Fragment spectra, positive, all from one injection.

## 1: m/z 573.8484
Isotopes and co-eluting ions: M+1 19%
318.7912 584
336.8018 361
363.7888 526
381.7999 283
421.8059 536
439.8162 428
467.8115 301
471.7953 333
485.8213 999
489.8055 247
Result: Likely inorganic or metal-containing ion. Estimated probability 0.80. Retention time: 3.6 min. Collision energy 35.

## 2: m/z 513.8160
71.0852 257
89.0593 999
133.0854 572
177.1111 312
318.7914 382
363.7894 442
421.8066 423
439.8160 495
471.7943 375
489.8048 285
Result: Likely inorganic or metal-containing ion. Estimated probability 0.80. The spectrum may be mixed. Retention time: 3.6 min. Collision energy 35.

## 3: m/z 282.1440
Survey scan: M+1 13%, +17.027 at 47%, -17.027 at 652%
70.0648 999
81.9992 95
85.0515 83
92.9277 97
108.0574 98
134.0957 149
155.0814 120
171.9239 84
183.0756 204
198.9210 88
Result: Ion formula probably C13H20N3O4+. This scan alone may not settle the call. Estimated probability 0.87. Retention time: 3.6 min. Collision energy 35.
Fragment ions: 70.0648 = C4H8N+; 134.0957 = C9H12N+; 155.0814 = C7H11N2O2+; 183.0756 = C8H11N2O3+ loss of C5H9NO

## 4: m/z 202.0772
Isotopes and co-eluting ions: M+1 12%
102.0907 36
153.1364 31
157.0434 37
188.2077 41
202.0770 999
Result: Likely inorganic or metal-containing ion. This scan alone may not settle the call. Estimated probability 0.78. Retention time: 3.6 min. Collision energy 35.

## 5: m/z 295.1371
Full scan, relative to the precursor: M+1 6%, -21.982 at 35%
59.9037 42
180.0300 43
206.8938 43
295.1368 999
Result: Ion formula C11H20N4NaO4+; adduct and structure open. This ion alone may not settle the call. Retention time: 3.6 min. Collision energy 35.

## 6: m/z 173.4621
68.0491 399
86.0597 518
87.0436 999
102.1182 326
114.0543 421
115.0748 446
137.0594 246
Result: No confident match or formula. Retention time: 3.6 min. Collision energy 35.

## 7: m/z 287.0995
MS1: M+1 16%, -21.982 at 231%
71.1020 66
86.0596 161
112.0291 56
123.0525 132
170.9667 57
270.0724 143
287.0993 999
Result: Likely Phenylacetylglutamine, NC(=O)CCC(NC(=O)Cc1ccccc1)C(=O)O (C13H16N2O4, [M+Na]+). Estimated probability 0.81. Retention time: 3.5 min. Collision energy 35.
Chance of each structure for C13H16N2O4 [M+Na]+: Phenylacetylglutamine, NC(=O)CCC(NC(=O)Cc1ccccc1)C(=O)O (81%); other (19%)
Fragment ions: 86.0596 = C4H8NO+; 123.0525 = C4H8N2NaO+; 270.0724 = C13H13NNaO4+ loss of NH3; 287.0993 = C13H16N2NaO4+ precursor

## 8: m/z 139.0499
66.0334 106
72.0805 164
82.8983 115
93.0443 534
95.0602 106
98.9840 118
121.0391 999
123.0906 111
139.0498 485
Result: [M+H]+ of C6H6N2O2; best candidate, uncertain: Urocanic acid, O=C(O)C=Cc1cnc[nH]1. Likely class: Azoles. Estimated probability 0.63. Retention time: 3.6 min. Collision energy 35.
Chance of each structure for C6H6N2O2 [M+H]+: Urocanic acid, O=C(O)C=Cc1cnc[nH]1 (63%); other (37%)
Fragment ions: 66.0334 = C4H4N+ loss of C2H3NO2; 93.0443 = C5H5N2+ loss of CH2O2; 95.0602 = C5H7N2+ loss of CO2; 121.0391 = C6H5N2O+ loss of H2O; 139.0498 = C6H7N2O2+ precursor

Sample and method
Species: Homo sapiens
Instrument: Obitrap ID-X Tribrid
This injection: material: tibial bone; time: 2-10 days (fresh, pre-placement); clinical group: deceased body donor; decomposition stage: Fresh; method: HILIC, positive ESI, metabolomics
Project: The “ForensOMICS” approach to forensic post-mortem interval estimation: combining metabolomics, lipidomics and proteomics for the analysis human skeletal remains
